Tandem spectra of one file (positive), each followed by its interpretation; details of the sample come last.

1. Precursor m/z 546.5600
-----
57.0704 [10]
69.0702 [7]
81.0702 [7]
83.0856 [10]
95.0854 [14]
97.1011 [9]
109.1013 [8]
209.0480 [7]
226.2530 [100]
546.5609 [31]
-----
Candidate ion formulas, none certain: C37H72NO+ (score 0.60, explains 77%). If C37H72NO+: fragment formulas: 226.2530 C15H32N+, 109.1013 C8H13+, 97.1011 C7H13+, 95.0854 C7H11+, 83.0856 C6H11+, 81.0702 C6H9+, 69.0702 C5H9+, 57.0704 C4H9+. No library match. tR 11.2 min.

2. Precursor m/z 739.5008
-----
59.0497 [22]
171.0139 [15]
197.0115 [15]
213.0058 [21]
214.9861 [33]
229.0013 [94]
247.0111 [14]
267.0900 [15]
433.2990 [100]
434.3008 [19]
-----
Fragments with one fitting formula: 59.0497 C3H7O+. No confident formula. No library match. tR 11.3 min.

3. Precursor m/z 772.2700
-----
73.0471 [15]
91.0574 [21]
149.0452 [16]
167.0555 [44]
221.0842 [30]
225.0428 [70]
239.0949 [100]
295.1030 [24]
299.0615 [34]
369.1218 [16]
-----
Likely siloxane background ion. tR 11.3 min.

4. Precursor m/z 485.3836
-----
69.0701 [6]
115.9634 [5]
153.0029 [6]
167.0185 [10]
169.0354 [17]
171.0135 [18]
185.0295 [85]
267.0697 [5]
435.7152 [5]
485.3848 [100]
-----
Fragments with one fitting formula: 69.0701 C5H9+. No confident formula. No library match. tR 11.3 min.

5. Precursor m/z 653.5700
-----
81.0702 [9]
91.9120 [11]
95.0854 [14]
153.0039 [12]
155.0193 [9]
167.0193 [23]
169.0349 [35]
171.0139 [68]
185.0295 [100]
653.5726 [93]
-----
Fragments with one fitting formula: 95.0854 C7H11+, 81.0702 C6H9+. No confident formula. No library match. tR 11.3 min.

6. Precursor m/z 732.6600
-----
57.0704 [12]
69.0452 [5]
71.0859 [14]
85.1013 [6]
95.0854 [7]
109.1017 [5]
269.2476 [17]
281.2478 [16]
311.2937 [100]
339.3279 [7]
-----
Fragments with one fitting formula: 109.1017 C8H13+, 95.0854 C7H11+, 85.1013 C6H13+, 71.0859 C5H11+, 69.0452 C3H5N2+, 57.0704 C4H9+. No confident formula. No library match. tR 11.3 min.

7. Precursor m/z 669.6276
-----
71.0858 [11] (C5H11+)
81.0701 [7] (C6H9+)
95.0855 [11] (C7H11+)
105.0699 [100] (C8H9+)
109.1014 [12] (C8H13+)
171.0141 [13]
173.0093 [9]
339.2289 [17]
386.3421 [99] (C26H44NO+)
403.3704 [13]
-----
Tentatively CCCCCCCCCCCCCCCCCC(=O)NCc1cccc(CNC(=O)CCCCCCCCCCCCCCCCC)c1 or a related isomer (C44H80N2O2, [M+H]+). tR 11.3 min.
Possible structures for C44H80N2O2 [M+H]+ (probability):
  CCCCCCCCCCCCCCCCCC(=O)NCc1cccc(CNC(=O)CCCCCCCCCCCCCCCCC)c1: 0.57
  not listed: 0.43

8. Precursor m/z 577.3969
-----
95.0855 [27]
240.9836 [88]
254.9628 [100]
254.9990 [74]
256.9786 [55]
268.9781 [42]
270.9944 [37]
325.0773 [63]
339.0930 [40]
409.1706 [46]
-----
Fragments with one fitting formula: 95.0855 C7H11+. No confident formula. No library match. tR 11.3 min.

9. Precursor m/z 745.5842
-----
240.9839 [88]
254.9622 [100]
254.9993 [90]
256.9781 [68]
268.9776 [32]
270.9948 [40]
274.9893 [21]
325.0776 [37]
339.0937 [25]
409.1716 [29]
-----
No confident formula. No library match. tR 11.3 min.

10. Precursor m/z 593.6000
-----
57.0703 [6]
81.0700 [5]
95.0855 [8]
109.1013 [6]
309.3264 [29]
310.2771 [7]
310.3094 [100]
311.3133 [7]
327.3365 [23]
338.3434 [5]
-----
Composition C38H77N2O2+; not identified further. tR 11.3 min.

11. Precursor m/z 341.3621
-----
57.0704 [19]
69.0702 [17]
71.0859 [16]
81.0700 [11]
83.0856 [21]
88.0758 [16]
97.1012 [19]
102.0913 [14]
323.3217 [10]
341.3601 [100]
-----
Fragments with one fitting formula: 102.0913 C5H12NO+, 97.1012 C7H13+, 88.0758 C4H10NO+, 83.0856 C6H11+, 81.0700 C6H9+, 71.0859 C5H11+, 69.0702 C5H9+, 57.0704 C4H9+. No confident formula. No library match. tR 11.3 min.

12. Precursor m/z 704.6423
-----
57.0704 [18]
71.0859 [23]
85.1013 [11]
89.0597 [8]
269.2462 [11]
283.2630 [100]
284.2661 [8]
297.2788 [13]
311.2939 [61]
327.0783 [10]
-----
Fragments with one fitting formula: 89.0597 C4H9O2+, 85.1013 C6H13+, 71.0859 C5H11+, 57.0704 C4H9+. No confident formula. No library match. tR 11.3 min.

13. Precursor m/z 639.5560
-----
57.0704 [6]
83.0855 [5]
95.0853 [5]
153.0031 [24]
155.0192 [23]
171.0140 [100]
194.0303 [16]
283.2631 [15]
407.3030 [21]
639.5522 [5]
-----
Fragments with one fitting formula: 95.0853 C7H11+, 83.0855 C6H11+, 57.0704 C4H9+. No confident formula. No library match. tR 11.3 min.

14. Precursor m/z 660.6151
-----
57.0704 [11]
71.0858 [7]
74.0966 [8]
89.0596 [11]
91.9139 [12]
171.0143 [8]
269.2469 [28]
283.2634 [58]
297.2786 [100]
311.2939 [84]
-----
Fragments with one fitting formula: 89.0596 C4H9O2+, 74.0966 C4H12N+, 71.0858 C5H11+, 57.0704 C4H9+. Candidate ion formulas, none certain: C39H82NO6+ (score 0.23, explains 78%). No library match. tR 11.4 min.

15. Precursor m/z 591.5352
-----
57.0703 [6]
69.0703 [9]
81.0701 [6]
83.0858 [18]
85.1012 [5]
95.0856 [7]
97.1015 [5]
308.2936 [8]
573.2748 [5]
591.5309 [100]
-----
Fragments with one fitting formula: 97.1015 C7H13+, 95.0856 C7H11+, 85.1012 C6H13+, 83.0858 C6H11+, 81.0701 C6H9+, 69.0703 C5H9+, 57.0703 C4H9+. No confident formula. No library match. tR 11.4 min.

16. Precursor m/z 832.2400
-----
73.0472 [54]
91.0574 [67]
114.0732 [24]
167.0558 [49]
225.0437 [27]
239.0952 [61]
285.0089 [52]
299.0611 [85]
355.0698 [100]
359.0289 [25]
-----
Likely siloxane background ion. tR 11.4 min.

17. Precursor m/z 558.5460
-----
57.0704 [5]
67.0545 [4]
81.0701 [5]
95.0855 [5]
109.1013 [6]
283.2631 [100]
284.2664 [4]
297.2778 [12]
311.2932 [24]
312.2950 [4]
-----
Candidate ion formulas, none certain: C34H72NO4+ (score 0.63, explains 64%). If C34H72NO4+: peaks explained: 283.2631 C18H35O2+, 109.1013 C8H13+, 95.0855 C7H11+, 81.0701 C6H9+, 57.0704 C4H9+. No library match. tR 11.4 min.

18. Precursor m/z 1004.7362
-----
109.1013 [9] (C8H13+)
111.1168 [16] (C8H15+)
133.1012 [17] (C10H13+)
135.1167 [23] (C10H15+)
173.1325 [100] (C13H17+)
175.1479 [13] (C13H19+)
177.1638 [11] (C13H21+)
255.2106 [17] (C19H27+)
257.2262 [35] (C19H29+)
259.2419 [54] (C19H31+)
-----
Ion formula probably C65H98NO7+. tR 11.4 min.

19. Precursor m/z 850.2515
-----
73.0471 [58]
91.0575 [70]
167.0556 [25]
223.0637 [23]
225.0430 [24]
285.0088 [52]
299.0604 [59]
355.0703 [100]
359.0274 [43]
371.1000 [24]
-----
Likely siloxane background ion. tR 11.4 min.

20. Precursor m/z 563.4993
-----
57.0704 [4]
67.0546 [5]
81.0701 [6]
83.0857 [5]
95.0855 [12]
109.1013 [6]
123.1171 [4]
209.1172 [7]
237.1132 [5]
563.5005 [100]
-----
Fragments with one fitting formula: 123.1171 C9H15+, 109.1013 C8H13+, 95.0855 C7H11+, 83.0857 C6H11+, 81.0701 C6H9+, 67.0546 C5H7+, 57.0704 C4H9+. Candidate ion formulas, none certain: C31H67N2O6+ (score 0.37, explains 83%). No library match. tR 11.5 min.

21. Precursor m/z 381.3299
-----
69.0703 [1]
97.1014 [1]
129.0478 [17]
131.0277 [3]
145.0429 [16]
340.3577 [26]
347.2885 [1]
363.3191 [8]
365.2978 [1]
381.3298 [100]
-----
Precursor loses H2O to 363.3191. Fragments with one fitting formula: 97.1014 C7H13+, 69.0703 C5H9+. No confident formula. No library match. tR 11.5 min.

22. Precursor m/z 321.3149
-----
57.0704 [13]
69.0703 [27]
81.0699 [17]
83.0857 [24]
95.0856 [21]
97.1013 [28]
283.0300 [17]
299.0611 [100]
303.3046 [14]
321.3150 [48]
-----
Precursor loses H2O to 303.3046. Fragments with one fitting formula: 97.1013 C7H13+, 95.0856 C7H11+, 83.0857 C6H11+, 81.0699 C6H9+, 69.0703 C5H9+, 57.0704 C4H9+. No confident formula. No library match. tR 11.5 min.

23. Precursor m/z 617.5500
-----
81.0701 [27] (C6H9+)
95.0854 [29] (C7H11+)
240.9838 [17]
254.9627 [33]
255.0002 [16]
283.2631 [53] (C18H35O2+)
297.2785 [87] (C19H37O2+)
298.2820 [36]
311.2938 [43] (C20H39O2+)
617.5486 [100] (precursor)
-----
Ion formula probably C40H73O4+. tR 11.6 min.

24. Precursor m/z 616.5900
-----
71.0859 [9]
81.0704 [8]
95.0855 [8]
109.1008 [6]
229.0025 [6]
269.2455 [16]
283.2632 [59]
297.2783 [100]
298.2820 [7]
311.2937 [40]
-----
Fragments with one fitting formula: 109.1008 C8H13+, 95.0855 C7H11+, 81.0704 C6H9+, 71.0859 C5H11+. No confident formula. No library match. tR 11.6 min.

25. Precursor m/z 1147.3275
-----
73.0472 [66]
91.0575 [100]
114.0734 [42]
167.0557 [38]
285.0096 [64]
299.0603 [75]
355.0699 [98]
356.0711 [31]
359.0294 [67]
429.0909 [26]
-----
Likely siloxane background ion. tR 11.6 min.

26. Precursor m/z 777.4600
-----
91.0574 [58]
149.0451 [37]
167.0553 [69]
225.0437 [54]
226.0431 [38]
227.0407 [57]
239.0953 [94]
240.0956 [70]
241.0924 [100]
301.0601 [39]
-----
No confident formula. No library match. tR 11.7 min.

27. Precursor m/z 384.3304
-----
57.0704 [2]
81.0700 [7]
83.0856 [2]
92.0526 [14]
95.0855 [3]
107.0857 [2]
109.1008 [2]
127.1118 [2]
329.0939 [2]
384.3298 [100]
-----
Fragments with one fitting formula: 127.1118 C8H15O+, 109.1008 C8H13+, 107.0857 C8H11+, 95.0855 C7H11+, 83.0856 C6H11+, 81.0700 C6H9+, 57.0704 C4H9+. Candidate ion formulas, none certain: C23H46NOS+ (score 0.21, explains 68%). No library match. tR 11.7 min.

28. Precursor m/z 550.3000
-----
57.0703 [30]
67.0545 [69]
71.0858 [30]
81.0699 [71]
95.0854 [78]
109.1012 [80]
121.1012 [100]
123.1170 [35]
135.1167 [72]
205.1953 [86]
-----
Fragments with one fitting formula: 135.1167 C10H15+, 123.1170 C9H15+, 121.1012 C9H13+, 109.1012 C8H13+, 95.0854 C7H11+, 81.0699 C6H9+, 71.0858 C5H11+, 67.0545 C5H7+, 57.0703 C4H9+. Candidate ion formulas, none certain: C29H44NO9+ (score 0.46, explains 92%). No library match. tR 11.7 min.

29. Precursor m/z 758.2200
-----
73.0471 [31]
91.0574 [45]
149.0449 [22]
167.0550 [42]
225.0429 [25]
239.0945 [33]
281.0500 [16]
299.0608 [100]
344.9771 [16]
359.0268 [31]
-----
Fragments with one fitting formula: 149.0449 C5H9O5+. No confident formula. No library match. tR 11.7 min.

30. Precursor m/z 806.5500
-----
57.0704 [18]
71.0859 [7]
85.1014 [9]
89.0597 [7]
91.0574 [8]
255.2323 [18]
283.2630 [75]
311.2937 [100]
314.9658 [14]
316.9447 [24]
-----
Fragments with one fitting formula: 89.0597 C4H9O2+, 85.1014 C6H13+, 71.0859 C5H11+, 57.0704 C4H9+. No confident formula. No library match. tR 11.7 min.

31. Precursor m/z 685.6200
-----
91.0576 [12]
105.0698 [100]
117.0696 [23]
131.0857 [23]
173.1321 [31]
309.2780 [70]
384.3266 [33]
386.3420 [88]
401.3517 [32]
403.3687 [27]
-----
Fragments with one fitting formula: 173.1321 C13H17+, 131.0857 C10H11+, 117.0696 C9H9+, 105.0698 C8H9+. No confident formula. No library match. tR 11.7 min.

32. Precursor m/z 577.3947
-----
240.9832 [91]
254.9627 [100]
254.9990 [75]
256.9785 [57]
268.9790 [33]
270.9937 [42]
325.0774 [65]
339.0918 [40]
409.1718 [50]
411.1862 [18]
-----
No confident formula. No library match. tR 11.8 min.

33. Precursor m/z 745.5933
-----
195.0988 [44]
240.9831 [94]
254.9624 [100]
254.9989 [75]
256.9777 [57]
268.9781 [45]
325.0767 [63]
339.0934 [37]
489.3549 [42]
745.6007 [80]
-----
No confident formula. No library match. tR 11.8 min.

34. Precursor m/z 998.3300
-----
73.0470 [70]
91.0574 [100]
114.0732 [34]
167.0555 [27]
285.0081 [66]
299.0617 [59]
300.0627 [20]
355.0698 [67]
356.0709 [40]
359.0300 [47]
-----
Likely siloxane background ion. tR 11.8 min.

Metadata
Acquired on: Q Exactive
Sample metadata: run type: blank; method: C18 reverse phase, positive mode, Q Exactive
Title: ONR Primary - plasma
